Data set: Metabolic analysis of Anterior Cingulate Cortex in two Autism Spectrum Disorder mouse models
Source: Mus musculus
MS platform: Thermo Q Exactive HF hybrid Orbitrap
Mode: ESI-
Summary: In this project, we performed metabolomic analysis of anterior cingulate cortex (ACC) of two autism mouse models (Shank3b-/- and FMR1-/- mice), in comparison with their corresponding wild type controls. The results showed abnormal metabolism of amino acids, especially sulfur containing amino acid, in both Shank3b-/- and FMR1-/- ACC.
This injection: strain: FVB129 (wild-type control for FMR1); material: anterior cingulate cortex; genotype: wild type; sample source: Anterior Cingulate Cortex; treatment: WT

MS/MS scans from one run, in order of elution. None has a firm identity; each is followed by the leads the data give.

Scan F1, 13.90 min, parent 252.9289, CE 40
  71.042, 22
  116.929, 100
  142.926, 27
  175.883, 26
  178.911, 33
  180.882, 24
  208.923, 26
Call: Likely inorganic or metal-containing ion. (p = 0.80) The spectrum may be mixed.

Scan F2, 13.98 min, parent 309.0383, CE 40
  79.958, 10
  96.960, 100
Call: Likely inorganic or metal-containing ion. (p = 0.65) The spectrum may be mixed.

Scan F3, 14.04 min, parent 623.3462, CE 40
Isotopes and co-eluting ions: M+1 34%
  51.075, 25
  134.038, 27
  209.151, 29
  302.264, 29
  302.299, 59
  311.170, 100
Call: Best ion formula, uncertain: C34H55O6S2-. This ion alone may not settle the call. (p = 0.64).
Assigned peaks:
311.170 C17H27O3S-
302.299 C22H38-•
134.038 C8H6O2-•

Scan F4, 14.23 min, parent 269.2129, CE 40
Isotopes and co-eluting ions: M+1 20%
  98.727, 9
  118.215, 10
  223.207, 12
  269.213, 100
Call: Best ion formula, uncertain: C16H29O3-. This scan alone may not settle the call.

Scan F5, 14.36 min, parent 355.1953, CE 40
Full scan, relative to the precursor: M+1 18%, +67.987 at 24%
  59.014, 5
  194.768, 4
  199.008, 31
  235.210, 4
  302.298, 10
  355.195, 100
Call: Ion C19H31O4S-, likely [M-H]- of C19H32O4S; structure open. This scan alone may not settle the call. (p = 0.87).
Assigned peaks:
355.195 C19H31O4S- (precursor)
199.008 C8H7O4S- loss of C11H24
59.014 C2H3O2-

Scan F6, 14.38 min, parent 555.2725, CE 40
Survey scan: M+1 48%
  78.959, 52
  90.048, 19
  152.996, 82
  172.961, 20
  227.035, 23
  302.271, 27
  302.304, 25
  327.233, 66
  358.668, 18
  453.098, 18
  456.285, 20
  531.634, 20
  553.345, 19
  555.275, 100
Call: The ion is C28H44O9P-. This scan alone may not settle the call.

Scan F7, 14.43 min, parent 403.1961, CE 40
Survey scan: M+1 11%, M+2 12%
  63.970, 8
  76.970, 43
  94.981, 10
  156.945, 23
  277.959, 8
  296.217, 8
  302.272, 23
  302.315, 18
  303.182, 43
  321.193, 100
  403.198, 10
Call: Best ion formula, uncertain: C17H32NaO9-. This ion alone may not settle the call. (p = 0.76).
Assigned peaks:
403.198 C17H32NaO9- (precursor)
321.193 C15H29O7- loss of C2H3NaO2
303.182 C15H27O6- loss of C2H5NaO3

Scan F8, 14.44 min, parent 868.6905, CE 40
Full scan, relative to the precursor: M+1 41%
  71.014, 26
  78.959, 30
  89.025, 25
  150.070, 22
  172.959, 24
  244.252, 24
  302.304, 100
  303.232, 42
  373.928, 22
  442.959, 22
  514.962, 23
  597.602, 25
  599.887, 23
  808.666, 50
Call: Best ion formula, uncertain: C50H94NO10-.

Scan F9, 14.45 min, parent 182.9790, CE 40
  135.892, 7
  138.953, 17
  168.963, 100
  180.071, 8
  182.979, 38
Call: Likely inorganic or metal-containing ion. (p = 0.65)

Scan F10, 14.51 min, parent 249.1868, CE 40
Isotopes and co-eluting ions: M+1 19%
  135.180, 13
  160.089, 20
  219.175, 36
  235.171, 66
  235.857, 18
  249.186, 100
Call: Ion C16H25O2-, likely [M-H]- of C16H26O2; structure open. (p = 0.75).
Assigned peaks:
249.186 C16H25O2- (precursor)
235.171 C15H23O2- loss of CH2
219.175 C15H23O- loss of CH2O
160.089 C11H12O-•

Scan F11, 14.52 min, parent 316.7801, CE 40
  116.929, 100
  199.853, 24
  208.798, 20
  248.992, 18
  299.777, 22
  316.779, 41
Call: Likely inorganic or metal-containing ion. (p = 0.80)

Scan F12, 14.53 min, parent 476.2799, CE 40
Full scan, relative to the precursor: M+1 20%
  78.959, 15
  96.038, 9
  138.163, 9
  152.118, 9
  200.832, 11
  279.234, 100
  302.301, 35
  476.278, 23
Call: Probably LPE 18:2, C23H44NO7P, as [M-H]-. (p = 0.73).
Assigned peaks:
476.278 C23H43NO7P- (precursor)
279.234 C18H31O2- loss of C5H12NO5P
78.959 O3P-

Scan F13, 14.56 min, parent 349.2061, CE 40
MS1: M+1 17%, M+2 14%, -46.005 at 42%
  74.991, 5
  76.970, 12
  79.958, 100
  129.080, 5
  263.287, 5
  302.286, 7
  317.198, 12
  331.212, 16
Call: Candidate ion formulas, none certain: C17H33O5S- (score 0.11, explains 52%).

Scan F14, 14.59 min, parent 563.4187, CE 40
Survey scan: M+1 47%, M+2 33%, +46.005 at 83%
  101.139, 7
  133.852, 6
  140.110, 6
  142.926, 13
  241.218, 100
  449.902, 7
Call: Candidate ion formulas, none certain: C30H59O9- (score 0.14, explains 42%).

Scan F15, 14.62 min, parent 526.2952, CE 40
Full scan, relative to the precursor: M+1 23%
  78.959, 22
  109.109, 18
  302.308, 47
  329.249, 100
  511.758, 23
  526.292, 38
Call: Probably LPE 22:5, C27H46NO7P, as [M-H]-. (p = 0.74).
Assigned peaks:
526.292 C27H45NO7P- (precursor)
329.249 C22H33O2- loss of C5H12NO5P
302.308 C18H40NO2-
78.959 O3P-

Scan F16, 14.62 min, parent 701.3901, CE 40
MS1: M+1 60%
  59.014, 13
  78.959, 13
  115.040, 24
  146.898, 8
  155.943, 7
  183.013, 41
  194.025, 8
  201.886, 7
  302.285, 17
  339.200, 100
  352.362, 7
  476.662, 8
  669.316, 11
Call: Not annotated.

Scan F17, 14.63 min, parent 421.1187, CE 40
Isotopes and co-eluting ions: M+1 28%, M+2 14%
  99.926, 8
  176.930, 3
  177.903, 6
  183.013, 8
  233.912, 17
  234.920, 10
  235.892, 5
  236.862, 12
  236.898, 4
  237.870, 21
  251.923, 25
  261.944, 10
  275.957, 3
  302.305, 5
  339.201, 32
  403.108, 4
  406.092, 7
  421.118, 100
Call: Neutral losses: H2O to 403.108.

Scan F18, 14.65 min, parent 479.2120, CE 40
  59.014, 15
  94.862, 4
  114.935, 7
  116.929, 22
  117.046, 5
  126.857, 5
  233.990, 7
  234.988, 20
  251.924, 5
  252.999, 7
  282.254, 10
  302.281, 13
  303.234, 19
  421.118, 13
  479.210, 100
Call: Unassigned. The spectrum may be mixed.

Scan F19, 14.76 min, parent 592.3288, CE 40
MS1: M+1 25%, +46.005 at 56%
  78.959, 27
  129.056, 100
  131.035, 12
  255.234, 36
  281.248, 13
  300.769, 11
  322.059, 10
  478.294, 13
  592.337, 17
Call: No confident match or formula.

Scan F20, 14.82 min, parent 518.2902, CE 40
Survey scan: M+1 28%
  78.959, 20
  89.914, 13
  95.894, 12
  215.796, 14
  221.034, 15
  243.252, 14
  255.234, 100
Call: Best ion formula, uncertain: C25H45NO8P-. This ion alone may not settle the call. (p = 0.68).
Assigned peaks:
255.234 C16H31O2-
221.034 C10H7NO5-•
78.959 O3P-

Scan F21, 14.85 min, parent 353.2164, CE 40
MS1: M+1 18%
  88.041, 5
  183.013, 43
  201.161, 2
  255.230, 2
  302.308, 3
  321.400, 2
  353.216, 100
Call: Candidate ion formulas, none certain: C20H33O3S- (score 0.20, explains 44%).

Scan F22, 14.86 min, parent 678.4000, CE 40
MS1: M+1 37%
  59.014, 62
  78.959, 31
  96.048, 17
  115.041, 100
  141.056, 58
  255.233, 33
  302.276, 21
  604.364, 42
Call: Best ion formula, uncertain: C33H61NO11P-.
Assigned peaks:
604.364 C30H55NO9P- loss of C3H6O2
255.233 C16H31O2-
141.056 C7H9O3-
115.041 C5H7O3-
78.959 O3P-
59.014 C2H3O2-

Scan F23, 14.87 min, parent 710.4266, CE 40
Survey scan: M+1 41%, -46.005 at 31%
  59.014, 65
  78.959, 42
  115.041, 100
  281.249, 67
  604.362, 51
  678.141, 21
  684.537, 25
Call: Best ion formula, uncertain: C34H65NO12P-. (p = 0.59).
Assigned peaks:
281.249 C18H33O2-
115.041 C5H7O3-
78.959 O3P-
59.014 C2H3O2-

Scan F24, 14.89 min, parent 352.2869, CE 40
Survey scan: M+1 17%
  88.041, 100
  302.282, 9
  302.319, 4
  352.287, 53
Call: Ion C21H38NO3-, likely [M-H]- of C21H39NO3; structure open. (p = 0.85).
Assigned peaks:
352.287 C21H38NO3- (precursor)
88.041 C3H6NO2-

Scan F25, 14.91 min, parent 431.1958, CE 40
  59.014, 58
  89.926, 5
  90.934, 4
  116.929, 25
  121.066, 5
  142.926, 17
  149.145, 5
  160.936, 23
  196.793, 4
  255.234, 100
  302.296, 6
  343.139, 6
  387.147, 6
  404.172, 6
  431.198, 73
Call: Unassigned.
